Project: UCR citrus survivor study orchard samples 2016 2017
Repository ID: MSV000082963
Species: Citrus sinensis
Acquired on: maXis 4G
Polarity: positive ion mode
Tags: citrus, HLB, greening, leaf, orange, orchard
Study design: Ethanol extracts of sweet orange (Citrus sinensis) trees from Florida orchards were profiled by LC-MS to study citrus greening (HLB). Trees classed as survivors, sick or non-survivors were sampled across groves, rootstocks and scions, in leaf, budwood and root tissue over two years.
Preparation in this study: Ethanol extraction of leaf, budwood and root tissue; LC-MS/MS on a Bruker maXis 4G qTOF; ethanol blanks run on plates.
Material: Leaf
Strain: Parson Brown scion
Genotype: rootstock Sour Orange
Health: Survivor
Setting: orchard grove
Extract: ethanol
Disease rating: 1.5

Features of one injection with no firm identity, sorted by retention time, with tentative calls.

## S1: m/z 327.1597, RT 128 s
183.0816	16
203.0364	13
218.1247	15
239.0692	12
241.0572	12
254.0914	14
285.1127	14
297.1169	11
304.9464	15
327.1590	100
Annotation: Ion formula probably C20H23O4+.

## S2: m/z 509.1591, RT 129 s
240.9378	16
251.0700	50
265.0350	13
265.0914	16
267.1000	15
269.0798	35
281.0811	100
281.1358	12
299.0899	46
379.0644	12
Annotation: Candidate ion formulas, none certain: C19H29N2O14+ (72% of fragment height). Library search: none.

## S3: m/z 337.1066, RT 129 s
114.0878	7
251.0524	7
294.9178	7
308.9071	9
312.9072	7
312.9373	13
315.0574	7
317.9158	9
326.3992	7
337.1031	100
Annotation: Ion formula probably C18H18NaO5+. Another ion of the same compound would help confirm this.

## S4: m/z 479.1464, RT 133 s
224.9489	8
229.0863	11	C14H13O3+
242.8950	8
250.0978	10
251.0694	100
252.0692	12
269.0771	32	C14H14NaO4+
371.1160	10
385.9969	10
427.0529	13
Annotation: Ion formula C28H24NaO6+; adduct and structure open. A better scan would help confirm this. (p = 0.97)

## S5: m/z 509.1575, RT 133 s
243.0685	15
251.0675	100	C11H16KO4+
266.0829	15
269.0829	32
281.0802	98
282.0772	15
299.0885	22
334.9085	25
368.8696	22
442.4792	15
Annotation: [M+K]+ of C26H30O8; a weak lead is Limonin, CC1(C)OC2CC(=O)OCC23C1CC(=O)C1(C)C3CCC2(C)C(c3ccoc3)OC(=O)C3OC321 or something close to it. Another ion of the same compound would help confirm this. (p = 0.61)

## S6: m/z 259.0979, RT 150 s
189.0547	9	C11H9O3+ (loss of C4H6O)
201.0562	5
205.0498	4	C11H9O4+ (loss of C4H6)
213.0567	3
217.0515	5
227.0732	9
229.0506	20	C13H9O4+ (loss of C2H6)
230.0550	4
243.0640	3	C14H11O4+ (loss of CH4)
259.0980	100	C15H15O4+ (precursor)
Annotation: Ion formula C15H15O4+; adduct and structure open. A better scan would help confirm this. (p = 0.97).
Chance of each structure for C15H14O4 [M+H]+: Xanthoxyletin, COc1c2c(cc3oc(=O)ccc13)OC(C)(C)C=C2 (21%); Alloxanthoxyletin, COc1cc2oc(=O)ccc2c2c1C=CC(C)(C)O2 (7%); 4-methoxy-8,8-dimethylpyrano[2,3-f]chromen-2-one, COc1cc(=O)oc2c3c(ccc12)OC(C)(C)C=C3 (6%); 5-Methoxyseselin, COc1cc2c(c3oc(=O)ccc13)C=CC(C)(C)O2 (5%); something else (61%)

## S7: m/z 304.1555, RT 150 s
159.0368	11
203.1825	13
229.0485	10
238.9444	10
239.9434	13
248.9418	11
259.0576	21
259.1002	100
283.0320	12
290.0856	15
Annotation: Ion formula probably C17H22NO4+. A better scan would help confirm this. Much of the strong signal is not assigned to this ion.

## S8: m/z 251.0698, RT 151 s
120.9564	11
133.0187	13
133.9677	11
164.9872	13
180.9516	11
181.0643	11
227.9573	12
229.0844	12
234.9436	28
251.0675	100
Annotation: Ion formula probably C14H12NaO3+. Another ion of the same compound would help confirm this. Much of the strong signal is not assigned to this ion.

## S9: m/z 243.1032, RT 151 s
131.0489	42	C9H7O+
159.0437	14	C10H7O2+ (loss of C5H8O)
173.0621	9
175.0471	16
177.0556	9	C10H9O3+ (loss of C5H6)
189.0547	48	C11H9O3+ (loss of C4H6)
201.0539	7	C12H9O3+ (loss of C3H6)
210.0758	6
229.0682	6
243.1024	100	C15H15O3+ (precursor)
Annotation: C15H15O3+; most likely C15H14O3 as [M+H]+. No structure assigned. (p = 0.77)

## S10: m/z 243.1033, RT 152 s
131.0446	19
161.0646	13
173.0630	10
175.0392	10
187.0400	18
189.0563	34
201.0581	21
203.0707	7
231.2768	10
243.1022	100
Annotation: Ion formula C15H15O3+; adduct and structure open. A better scan would help confirm this.

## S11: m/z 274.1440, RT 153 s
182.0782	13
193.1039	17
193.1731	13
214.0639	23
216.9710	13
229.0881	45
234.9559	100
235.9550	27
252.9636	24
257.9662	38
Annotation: Ion formula C16H20NO3+; adduct and structure open. A better scan would help confirm this. Much of the strong signal is not assigned to this ion.

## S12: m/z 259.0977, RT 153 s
189.0534	4	C11H9O3+ (loss of C4H6O)
205.0507	6	C11H9O4+ (loss of C4H6)
217.0490	3	C12H9O4+ (loss of C3H6)
227.0706	6	C14H11O3+ (loss of CH4O)
228.0757	3
229.0512	20	C13H9O4+ (loss of C2H6)
234.9440	4
244.0735	4
252.9500	4
259.0974	100	C15H15O4+ (precursor)
Annotation: C15H15O4+; most likely C15H14O4 as [M+H]+. No structure assigned. (p = 0.87).
Chance of each structure for C15H14O4 [M+H]+: Xanthoxyletin, COc1c2c(cc3oc(=O)ccc13)OC(C)(C)C=C2 (24%); 5-Methoxyseselin, COc1cc2c(c3oc(=O)ccc13)C=CC(C)(C)O2 (7%); something else (69%)

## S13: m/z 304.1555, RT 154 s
217.0616	15
229.0548	14
237.8804	11
243.1067	10
245.1156	19	C15H17O3+ (loss of C2H5NO)
259.0154	8
259.0965	100	C15H15O4+ (loss of C2H7N)
260.0986	13
263.2747	10
269.9996	9
Annotation: Ion formula probably C17H22NO4+. A better scan would help confirm this. (p = 0.80)

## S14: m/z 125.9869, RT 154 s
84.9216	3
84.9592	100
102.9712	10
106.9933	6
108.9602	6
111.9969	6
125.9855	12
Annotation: Reads as calcium adduct ion (CaC3H4NO2+). (p = 0.85)

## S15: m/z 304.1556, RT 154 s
189.0555	21	C11H9O3+
233.9994	12
241.0785	9
259.0982	100	C15H15O4+ (loss of C2H7N)
260.0705	11
260.0988	11
261.1103	11	C15H17O4+ (loss of C2H5N)
265.0551	12
290.0762	9
293.0890	10
Annotation: Ion formula probably C17H22NO4+. A better scan would help confirm this. (p = 0.79)

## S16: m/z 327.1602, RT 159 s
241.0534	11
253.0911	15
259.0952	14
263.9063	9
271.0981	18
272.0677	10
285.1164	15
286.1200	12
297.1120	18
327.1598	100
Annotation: C20H23O4+; most likely C20H22O4 as [M+H]+. No structure assigned.

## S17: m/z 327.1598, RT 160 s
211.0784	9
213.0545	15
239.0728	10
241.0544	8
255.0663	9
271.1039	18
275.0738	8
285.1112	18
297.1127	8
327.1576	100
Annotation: Ion formula probably C20H23O4+. A better scan would help confirm this.

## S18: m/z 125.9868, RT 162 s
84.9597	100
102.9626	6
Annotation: Reads as inorganic or metal-containing ion. (p = 0.80)

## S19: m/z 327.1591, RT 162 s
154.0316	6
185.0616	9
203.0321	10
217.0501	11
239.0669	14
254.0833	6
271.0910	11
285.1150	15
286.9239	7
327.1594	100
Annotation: Ion formula probably C20H23O4+.

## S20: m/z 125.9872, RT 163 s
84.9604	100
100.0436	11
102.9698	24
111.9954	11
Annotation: Reads as inorganic or metal-containing ion. (p = 0.80)

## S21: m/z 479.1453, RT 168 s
190.9001	7
251.0695	100
252.0740	10
269.0772	31	C14H14NaO4+
292.0951	9
354.8710	7
374.2004	11
393.8409	8
414.9942	8
468.8222	7
Annotation: Ion formula C28H24NaO6+; adduct and structure open. A better scan would help confirm this. (p = 0.96)

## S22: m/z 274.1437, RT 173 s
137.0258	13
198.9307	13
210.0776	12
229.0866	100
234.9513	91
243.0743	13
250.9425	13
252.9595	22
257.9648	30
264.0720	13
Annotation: Ion formula probably C16H20NO3+. Much of the strong signal is not assigned to this ion.

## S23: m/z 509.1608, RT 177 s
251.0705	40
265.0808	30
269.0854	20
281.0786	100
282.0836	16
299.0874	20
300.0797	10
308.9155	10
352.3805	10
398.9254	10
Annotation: Candidate ion formulas, none certain: C19H29N2O14+ (53% of fragment height). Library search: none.

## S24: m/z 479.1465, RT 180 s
186.8785	12
251.0670	100	C14H12NaO3+
252.0796	12
269.0787	65
306.0178	14
313.8477	12
355.8444	12
365.3319	12
431.5057	13
443.4219	13
Annotation: Ion formula C28H24NaO6+; adduct and structure open. A better scan would help confirm this. (p = 0.93)

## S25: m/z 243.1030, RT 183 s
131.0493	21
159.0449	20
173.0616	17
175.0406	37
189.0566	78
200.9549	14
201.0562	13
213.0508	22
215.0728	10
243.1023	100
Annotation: C15H15O3+; most likely C15H14O3 as [M+H]+. No structure assigned.

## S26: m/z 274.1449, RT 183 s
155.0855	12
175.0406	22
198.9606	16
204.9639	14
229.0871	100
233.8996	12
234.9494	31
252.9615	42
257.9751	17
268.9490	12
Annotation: Ion formula C16H20NO3+; adduct and structure open. A better scan would help confirm this. Much of the strong signal is not assigned to this ion.

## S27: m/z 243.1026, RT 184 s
131.0502	13	C9H7O+
187.0414	16
188.0743	9
189.0547	64	C11H9O3+ (loss of C4H6)
201.0144	8
201.0543	22	C12H9O3+ (loss of C3H6)
213.0581	12
225.0100	6
225.1038	7
243.1013	100	C15H15O3+ (precursor)
Annotation: Ion formula probably C15H15O3+. Likely class: Coumarins and derivatives. (p = 0.84)

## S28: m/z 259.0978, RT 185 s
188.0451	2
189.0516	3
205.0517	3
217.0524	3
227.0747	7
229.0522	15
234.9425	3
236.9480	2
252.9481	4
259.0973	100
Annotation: Ion formula probably C15H15O4+.

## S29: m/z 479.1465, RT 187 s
247.8998	7
251.0293	8	C13H8NaO4+
251.0677	100
252.0715	10
269.0809	14	C16H13O4+
293.9005	8
294.9164	9
304.9050	7
346.8716	8
419.0870	8	C25H16NaO5+ (loss of C3H8O)
Annotation: Ion formula probably C28H24NaO6+. Another ion of the same compound would help confirm this. (p = 0.85)

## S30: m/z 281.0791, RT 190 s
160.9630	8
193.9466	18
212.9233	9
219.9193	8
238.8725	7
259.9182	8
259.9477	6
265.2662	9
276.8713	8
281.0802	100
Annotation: Ion formula C15H14NaO4+; adduct and structure open. Another ion of the same compound would help confirm this.

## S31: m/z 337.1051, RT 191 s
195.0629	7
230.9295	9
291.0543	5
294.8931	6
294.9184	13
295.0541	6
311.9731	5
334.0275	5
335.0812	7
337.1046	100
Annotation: Ion formula probably C20H17O5+. A better scan would help confirm this.

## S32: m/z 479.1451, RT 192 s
251.0707	100	C16H11O3+
252.0644	17
269.0770	36	C14H14NaO4+
270.0879	11
301.0839	11
323.3916	11
336.8934	16
403.8407	14
424.9881	11
438.4010	15
Annotation: Ion formula probably C28H24NaO6+. Another ion of the same compound would help confirm this. (p = 0.75)

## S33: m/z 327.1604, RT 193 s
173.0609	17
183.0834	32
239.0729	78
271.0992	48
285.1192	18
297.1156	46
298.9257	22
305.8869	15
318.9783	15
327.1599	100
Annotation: Ion formula C20H23O4+; adduct and structure open. A better scan would help confirm this. Much of the strong signal is not assigned to this ion.

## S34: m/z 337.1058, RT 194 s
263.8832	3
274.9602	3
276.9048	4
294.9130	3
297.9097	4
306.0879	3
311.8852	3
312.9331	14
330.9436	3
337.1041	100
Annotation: Ion formula probably C20H17O5+. A better scan would help confirm this.
